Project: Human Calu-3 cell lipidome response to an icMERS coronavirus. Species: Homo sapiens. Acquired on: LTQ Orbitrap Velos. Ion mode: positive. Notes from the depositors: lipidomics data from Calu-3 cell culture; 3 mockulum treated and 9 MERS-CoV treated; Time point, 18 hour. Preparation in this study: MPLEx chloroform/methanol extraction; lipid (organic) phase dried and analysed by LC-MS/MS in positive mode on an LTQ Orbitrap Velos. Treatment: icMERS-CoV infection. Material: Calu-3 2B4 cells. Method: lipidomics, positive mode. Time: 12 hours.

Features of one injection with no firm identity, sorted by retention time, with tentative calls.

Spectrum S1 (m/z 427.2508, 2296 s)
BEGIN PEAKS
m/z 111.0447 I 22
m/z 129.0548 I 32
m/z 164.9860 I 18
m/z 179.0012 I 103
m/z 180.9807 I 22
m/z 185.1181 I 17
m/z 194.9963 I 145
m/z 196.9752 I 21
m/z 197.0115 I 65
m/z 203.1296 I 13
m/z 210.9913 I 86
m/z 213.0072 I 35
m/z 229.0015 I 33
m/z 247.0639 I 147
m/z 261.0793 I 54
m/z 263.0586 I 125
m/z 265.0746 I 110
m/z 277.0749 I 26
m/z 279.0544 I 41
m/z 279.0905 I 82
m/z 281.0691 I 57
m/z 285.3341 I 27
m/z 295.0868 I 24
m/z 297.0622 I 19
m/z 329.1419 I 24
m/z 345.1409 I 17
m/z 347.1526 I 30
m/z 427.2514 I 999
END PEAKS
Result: Low-mass fragments fit 129.0548 C6H9O3+, 111.0447 C6H7O2+. No confident formula. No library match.

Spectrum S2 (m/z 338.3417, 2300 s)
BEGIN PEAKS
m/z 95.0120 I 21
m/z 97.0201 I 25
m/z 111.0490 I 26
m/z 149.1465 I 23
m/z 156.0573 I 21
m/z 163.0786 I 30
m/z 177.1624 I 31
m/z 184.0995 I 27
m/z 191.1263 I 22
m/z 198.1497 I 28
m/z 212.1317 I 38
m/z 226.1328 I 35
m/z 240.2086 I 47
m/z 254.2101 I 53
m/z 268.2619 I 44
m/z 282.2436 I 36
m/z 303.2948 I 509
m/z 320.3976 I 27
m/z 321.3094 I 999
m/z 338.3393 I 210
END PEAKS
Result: The ion is C22H44NO+. This scan alone may not settle the call. Much of the strong signal is not assigned to this ion.

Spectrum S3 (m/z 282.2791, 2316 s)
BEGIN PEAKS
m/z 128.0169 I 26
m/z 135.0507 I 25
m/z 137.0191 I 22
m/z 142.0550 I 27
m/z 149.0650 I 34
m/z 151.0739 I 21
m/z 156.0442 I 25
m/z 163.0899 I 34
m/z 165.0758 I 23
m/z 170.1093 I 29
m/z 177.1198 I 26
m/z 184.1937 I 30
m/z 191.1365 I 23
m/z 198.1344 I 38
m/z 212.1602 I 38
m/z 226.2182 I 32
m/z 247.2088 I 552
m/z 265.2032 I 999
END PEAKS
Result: Ion formula probably C18H36NO+. Much of the strong signal is not assigned to this ion.

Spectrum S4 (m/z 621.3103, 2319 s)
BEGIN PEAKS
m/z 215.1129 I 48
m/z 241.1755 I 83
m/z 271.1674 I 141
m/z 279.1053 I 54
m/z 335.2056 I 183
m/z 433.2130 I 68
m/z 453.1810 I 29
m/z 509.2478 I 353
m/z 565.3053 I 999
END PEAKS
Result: The ion is C33H51O7P2+. This scan alone may not settle the call.

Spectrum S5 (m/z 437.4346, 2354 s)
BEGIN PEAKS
m/z 95.0853 I 620 C7H11+
m/z 97.1010 I 675 C7H13+
m/z 98.9845 I 101
m/z 107.0853 I 57 C8H11+
m/z 109.1011 I 999 C8H13+
m/z 111.1168 I 455 C8H15+
m/z 121.1012 I 133 C9H13+
m/z 123.1168 I 673 C9H15+
m/z 125.1327 I 179 C9H17+
m/z 127.1121 I 79 C8H15O+
m/z 128.9533 I 97
m/z 133.1019 I 74 C10H13+
m/z 135.1169 I 82 C10H15+
m/z 137.1326 I 407 C10H17+
m/z 139.1472 I 60
m/z 149.1324 I 127 C11H17+
m/z 151.1127 I 65 C10H15O+
m/z 151.1483 I 360 C11H19+
m/z 163.1480 I 64 C12H19+
m/z 165.1647 I 106 C12H21+
m/z 179.1804 I 66 C13H23+
m/z 191.1800 I 91 C14H23+
m/z 239.2377 I 227 C16H31O+
m/z 329.3208 I 157
m/z 337.3447 I 248
m/z 347.3329 I 125
m/z 365.3423 I 124 C24H45O2+ loss of C5H12
m/z 381.2907 I 62
END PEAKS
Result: Likely formula C29H56O2 ([M+H]+, ion C29H57O2+). (p = 0.83)

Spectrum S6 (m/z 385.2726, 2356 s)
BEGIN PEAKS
m/z 91.0540 I 241 C7H7+
m/z 93.0696 I 240 C7H9+
m/z 95.0854 I 182 C7H11+
m/z 105.0698 I 187 C8H9+
m/z 107.0854 I 137 C8H11+
m/z 109.1015 I 77 C8H13+
m/z 117.0702 I 115 C9H9+
m/z 119.0855 I 225 C9H11+
m/z 121.1012 I 94 C9H13+
m/z 128.9539 I 40
m/z 129.0699 I 47 C10H9+
m/z 131.0855 I 164 C10H11+
m/z 133.1012 I 191 C10H13+
m/z 135.0807 I 45 C9H11O+
m/z 135.1176 I 42 C10H15+
m/z 143.0862 I 58 C11H11+
m/z 145.1014 I 149 C11H13+
m/z 147.1164 I 120 C11H15+
m/z 157.1015 I 46 C12H13+
m/z 159.1171 I 81 C12H15+
m/z 161.1324 I 116 C12H17+
m/z 173.1341 I 41
m/z 183.1145 I 40
m/z 185.1340 I 42
m/z 187.1481 I 42 C14H19+
m/z 324.3340 I 419
m/z 367.3734 I 114
m/z 385.2746 I 999 C25H37O3+ precursor
END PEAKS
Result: Ion formula probably C25H37O3+. (p = 0.77)

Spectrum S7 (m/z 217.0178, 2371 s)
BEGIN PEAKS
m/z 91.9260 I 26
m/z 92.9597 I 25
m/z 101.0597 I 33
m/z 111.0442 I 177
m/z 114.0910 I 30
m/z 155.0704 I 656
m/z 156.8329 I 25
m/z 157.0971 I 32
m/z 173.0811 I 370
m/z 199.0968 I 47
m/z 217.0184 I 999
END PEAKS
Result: Low-mass fragments fit 111.0442 C6H7O2+. No confident formula. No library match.

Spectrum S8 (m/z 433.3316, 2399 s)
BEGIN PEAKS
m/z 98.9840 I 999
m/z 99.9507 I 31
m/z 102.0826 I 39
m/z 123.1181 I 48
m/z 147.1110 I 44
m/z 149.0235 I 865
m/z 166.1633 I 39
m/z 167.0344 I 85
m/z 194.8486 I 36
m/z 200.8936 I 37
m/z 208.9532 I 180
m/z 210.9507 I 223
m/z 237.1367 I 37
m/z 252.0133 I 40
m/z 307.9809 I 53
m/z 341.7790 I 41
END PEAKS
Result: Ion formula probably C27H45O4+.

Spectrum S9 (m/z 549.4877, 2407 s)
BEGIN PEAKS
m/z 93.0695 I 145 C7H9+
m/z 95.0853 I 999 C7H11+
m/z 97.1010 I 460 C7H13+
m/z 107.0859 I 154 C8H11+
m/z 109.1012 I 559 C8H13+
m/z 111.1168 I 214 C8H15+
m/z 121.1012 I 444 C9H13+
m/z 123.1169 I 331 C9H15+
m/z 128.9537 I 81
m/z 135.1169 I 494 C10H15+
m/z 137.1326 I 158 C10H17+
m/z 149.1334 I 144 C11H17+
m/z 151.1489 I 88 C11H19+
m/z 163.1504 I 64
m/z 219.2101 I 85 C16H27+
m/z 237.2224 I 159 C16H29O+
m/z 243.1000 I 74
m/z 260.9438 I 56
m/z 267.0112 I 60
m/z 271.7555 I 61
m/z 432.0561 I 77
m/z 476.5191 I 54
m/z 482.4705 I 63
m/z 529.3647 I 62
m/z 549.4899 I 464 C35H65O4+ precursor
END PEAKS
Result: Likely formula C35H66O5 ([M+H-H2O]+, ion C35H65O4+). (p = 0.89)

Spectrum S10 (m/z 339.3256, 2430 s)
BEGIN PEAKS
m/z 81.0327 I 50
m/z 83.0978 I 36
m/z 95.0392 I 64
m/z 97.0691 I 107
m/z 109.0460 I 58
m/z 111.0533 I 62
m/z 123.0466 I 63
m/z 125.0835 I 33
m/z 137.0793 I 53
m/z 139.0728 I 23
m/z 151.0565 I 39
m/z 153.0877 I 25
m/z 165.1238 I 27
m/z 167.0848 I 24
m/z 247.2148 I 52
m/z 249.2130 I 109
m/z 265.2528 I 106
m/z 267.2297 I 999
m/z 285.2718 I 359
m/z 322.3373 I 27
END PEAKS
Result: Ion formula probably C22H43O2+.

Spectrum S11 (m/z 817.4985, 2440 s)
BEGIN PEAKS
m/z 111.0871 I 10
m/z 120.9662 I 152
m/z 145.1015 I 10
m/z 176.9918 I 28 C3H7NaO5P+
m/z 184.0734 I 54 C9H12O4+•
m/z 195.0034 I 41 C3H9NaO6P+
m/z 312.9414 I 8
m/z 313.2739 I 341 C19H37O3+
m/z 335.2571 I 17
m/z 385.2740 I 281 C25H37O3+
m/z 394.4465 I 13
m/z 407.2555 I 270
m/z 433.2322 I 165 C19H39NaO7P+
m/z 461.2041 I 41
m/z 463.2206 I 44 C23H37NaO6P+
m/z 479.2138 I 72
m/z 481.2271 I 60
m/z 487.2278 I 18
m/z 505.2330 I 298
m/z 512.2620 I 8
m/z 552.9286 I 11
m/z 629.9308 I 10
m/z 650.0727 I 9
m/z 817.4968 I 999 C44H75NaO10P+ precursor
END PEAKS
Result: Ion formula probably C44H75NaO10P+.

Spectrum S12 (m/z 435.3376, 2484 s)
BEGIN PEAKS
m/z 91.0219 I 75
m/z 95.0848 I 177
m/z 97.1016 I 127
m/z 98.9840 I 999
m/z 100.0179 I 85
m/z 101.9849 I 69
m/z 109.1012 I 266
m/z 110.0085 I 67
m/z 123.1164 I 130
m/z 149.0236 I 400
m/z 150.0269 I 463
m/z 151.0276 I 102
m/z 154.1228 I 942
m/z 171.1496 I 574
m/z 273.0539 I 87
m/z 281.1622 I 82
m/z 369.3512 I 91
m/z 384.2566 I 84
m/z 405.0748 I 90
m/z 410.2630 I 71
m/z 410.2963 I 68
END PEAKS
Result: Low-mass fragments fit 171.1496 C9H19N2O+, 154.1228 C9H16NO+, 123.1164 C9H15+, 109.1012 C8H13+, 97.1016 C7H13+. No confident formula. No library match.

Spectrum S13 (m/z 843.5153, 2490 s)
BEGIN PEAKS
m/z 109.1010 I 22
m/z 120.9661 I 384
m/z 133.1011 I 21
m/z 176.9930 I 33
m/z 184.0735 I 32
m/z 195.0031 I 96 C3H9NaO6P+
m/z 339.2893 I 939 C21H39O3+
m/z 361.2719 I 86 C21H38NaO3+
m/z 385.2740 I 654 C25H37O3+
m/z 407.2556 I 867
m/z 425.2640 I 30
m/z 441.2376 I 40
m/z 459.2484 I 555 C21H41NaO7P+
m/z 487.2211 I 74 C25H37NaO6P+
m/z 505.2328 I 999 C25H39NaO7P+
m/z 843.5103 I 195 C46H77NaO10P+ precursor
END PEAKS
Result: Ion formula probably C46H77NaO10P+.

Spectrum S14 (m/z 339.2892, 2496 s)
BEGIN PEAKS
m/z 93.0696 I 24 C7H9+
m/z 95.0853 I 102 C7H11+
m/z 97.0647 I 15 C6H9O+
m/z 97.1010 I 80 C7H13+
m/z 107.0854 I 31 C8H11+
m/z 109.1012 I 76 C8H13+
m/z 111.0803 I 14 C7H11O+
m/z 111.1169 I 41 C8H15+
m/z 121.1012 I 85 C9H13+
m/z 123.1169 I 33 C9H15+
m/z 125.0962 I 17 C8H13O+
m/z 125.1328 I 9 C9H17+
m/z 135.1170 I 87 C10H15+
m/z 137.1331 I 11 C10H17+
m/z 139.1119 I 21 C9H15O+
m/z 149.1326 I 58 C11H17+
m/z 151.1480 I 14 C11H19+
m/z 153.1278 I 16 C10H17O+
m/z 163.1481 I 28 C12H19+
m/z 165.1640 I 12 C12H21+
m/z 167.1433 I 8 C11H19O+
m/z 177.1643 I 18 C13H21+
m/z 191.1805 I 8 C14H23+
m/z 247.2424 I 40 C18H31+ loss of C3H8O3
m/z 265.2528 I 52 C18H33O+ loss of C3H6O2
m/z 322.3190 I 8
m/z 339.2896 I 999 C21H39O3+ precursor
END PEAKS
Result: Likely formula C21H40O4 ([M+H-H2O]+, ion C21H39O3+). (p = 0.84)

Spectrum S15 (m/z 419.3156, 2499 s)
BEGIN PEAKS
m/z 149.0235 I 999 C8H5O3+
m/z 149.0600 I 61 C9H9O2+
END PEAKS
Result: Likely formula C26H42O4 ([M+H]+, ion C26H43O4+). Class: Benzene and substituted derivatives. (p = 0.78).
Chance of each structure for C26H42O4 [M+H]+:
- Diisononyl phthalate, CC(C)CCCCCCOC(=O)c1ccccc1C(=O)OCCCCCCC(C)C (0.30)
- Octyl decyl phthalate, CCCCCCCCCCOC(=O)c1ccccc1C(=O)OCCCCCCCC (0.05)
- 2-O-(5-methylhexyl) 1-O-undecyl benzene-1,2-dicarboxylate, CCCCCCCCCCCOC(=O)c1ccccc1C(=O)OCCCCC(C)C (0.04)
- 1-O-dodecyl 2-O-(4-methylpentyl) benzene-1,2-dicarboxylate, CCCCCCCCCCCCOC(=O)c1ccccc1C(=O)OCCCC(C)C (0.03)
- Dinonyl phthalate, CCCCCCCCCOC(=O)c1ccccc1C(=O)OCCCCCCCCC (0.03)
- none of these (0.55)

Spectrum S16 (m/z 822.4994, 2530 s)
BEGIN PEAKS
m/z 164.0069 I 225
m/z 184.0734 I 60
m/z 219.1745 I 370 C15H23O+
m/z 220.1781 I 143
m/z 241.1568 I 83
m/z 245.1517 I 69
m/z 270.1838 I 36
m/z 282.1463 I 88
m/z 325.1523 I 156 C16H23NO6+•
m/z 326.1561 I 94
m/z 330.1071 I 33
m/z 368.1581 I 685
m/z 369.1612 I 398
m/z 370.1741 I 62
m/z 382.1746 I 116
m/z 383.1765 I 88
m/z 386.1691 I 360
m/z 387.1721 I 264
m/z 586.3252 I 519 C29H48NO11+
m/z 587.3285 I 999 C29H49NO11+•
m/z 589.3503 I 60
m/z 601.3477 I 69
m/z 602.3508 I 159
m/z 604.3364 I 184
m/z 605.3391 I 394 C29H51NO12+•
m/z 766.4376 I 135 C40H64NO13+ loss of C4H8
m/z 767.4435 I 272 C40H65NO13+•
m/z 822.5033 I 174 C44H72NO13+ precursor
END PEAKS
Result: Ion formula probably C44H72NO13+. This scan alone may not settle the call. (p = 0.86)

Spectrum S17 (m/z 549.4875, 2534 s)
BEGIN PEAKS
m/z 93.0697 I 38 C7H9+
m/z 95.0853 I 567 C7H11+
m/z 97.1010 I 226 C7H13+
m/z 107.0850 I 69 C8H11+
m/z 109.1011 I 375 C8H13+
m/z 111.1168 I 139 C8H15+
m/z 121.1012 I 240 C9H13+
m/z 123.1168 I 187 C9H15+
m/z 125.0961 I 34 C8H13O+
m/z 135.1171 I 268 C10H15+
m/z 137.1327 I 105 C10H17+
m/z 139.1122 I 38 C9H15O+
m/z 149.1324 I 133 C11H17+
m/z 151.1483 I 48 C11H19+
m/z 211.2060 I 97 C14H27O+
m/z 219.2111 I 86 C16H27+
m/z 237.2220 I 127 C16H29O+
m/z 239.2368 I 91 C16H31O+
m/z 265.2520 I 73 C18H33O+
m/z 320.2569 I 58
m/z 376.3931 I 51
m/z 377.3974 I 521
m/z 395.4081 I 232
m/z 437.1911 I 71
m/z 475.3756 I 55
m/z 493.2539 I 87
m/z 531.4031 I 115
m/z 549.4875 I 999 C35H65O4+ precursor
END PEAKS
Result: Likely formula C35H66O5 ([M+H-H2O]+, ion C35H65O4+). (p = 0.89)

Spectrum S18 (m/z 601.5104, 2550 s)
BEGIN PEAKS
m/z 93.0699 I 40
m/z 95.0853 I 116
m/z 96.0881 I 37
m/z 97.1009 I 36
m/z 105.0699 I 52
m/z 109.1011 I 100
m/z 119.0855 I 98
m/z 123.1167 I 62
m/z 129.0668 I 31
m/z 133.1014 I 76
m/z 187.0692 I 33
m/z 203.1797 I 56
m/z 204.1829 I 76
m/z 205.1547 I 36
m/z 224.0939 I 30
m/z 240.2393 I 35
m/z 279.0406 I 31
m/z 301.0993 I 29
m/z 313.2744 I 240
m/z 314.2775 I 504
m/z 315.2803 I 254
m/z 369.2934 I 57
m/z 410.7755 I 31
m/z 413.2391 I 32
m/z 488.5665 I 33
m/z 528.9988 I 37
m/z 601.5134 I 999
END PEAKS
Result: Low-mass fragments fit 133.1014 C10H13+, 123.1167 C9H15+, 119.0855 C9H11+, 109.1011 C8H13+, 105.0699 C8H9+, 97.1009 C7H13+, 95.0853 C7H11+, 93.0699 C7H9+. No confident formula. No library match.

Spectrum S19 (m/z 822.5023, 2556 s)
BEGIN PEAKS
m/z 164.0070 I 50 C4H3N3NaO3+
m/z 184.0738 I 9
m/z 219.1746 I 101 C15H23O+
m/z 241.1568 I 23 C15H22NaO+
m/z 245.1512 I 19 C14H22NaO2+
m/z 257.1508 I 7
m/z 270.1832 I 15 C16H25NNaO+
m/z 282.1465 I 25 C16H21NNaO2+
m/z 325.1527 I 51 C17H22N2NaO3+
m/z 327.1685 I 9
m/z 330.1059 I 7
m/z 368.1582 I 203 C18H23N3NaO4+
m/z 370.1742 I 24 C18H25N3NaO4+
m/z 382.1743 I 39 C19H25N3NaO4+
m/z 386.1692 I 133 C18H25N3NaO5+
m/z 548.2734 I 14
m/z 586.3252 I 305
m/z 588.3399 I 15 C33H47N3NaO5+
m/z 601.3489 I 49 C36H50NaO6+
m/z 604.3362 I 124
m/z 765.4330 I 24
m/z 766.4399 I 61 C44H61N3NaO7+ loss of C4H8
m/z 822.5030 I 999 C48H69N3NaO7+ precursor
END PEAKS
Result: Likely formula C48H69N3O7 ([M+Na]+, ion C48H69N3NaO7+). (p = 0.89).
Chance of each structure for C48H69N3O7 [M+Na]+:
- CC(C)(C)c1cc(Cn2c(=O)n(Cc3cc(C(C)(C)C)c(O)c(C(C)(C)C)c3)c(=O)n(Cc3cc(C(C)(C)C)c(O)c(C(C)(C)CO)c3)c2=O)cc(C(C)(C)C)c1O (in silico) (0.07)
- CC(C)(C)c1cc(Cn2c(=O)n(Cc3cc(C(C)(C)C)c(O)c(C(C)(C)C)c3)c(=O)n(C(O)c3cc(C(C)(C)C)c(O)c(C(C)(C)C)c3)c2=O)cc(C(C)(C)C)c1O (in silico) (0.04)
- CC(C)(C)c1cc(Cn2c(=O)n(Cc3cc(C(C)(C)C)c(O)c(C(C)(C)C)c3)c(=O)n(Cc3cc(C(C)(C)C)c(O)c(C(C)(C)C)c3O)c2=O)cc(C(C)(C)C)c1O (in silico) (0.04)
- none of these (0.85)
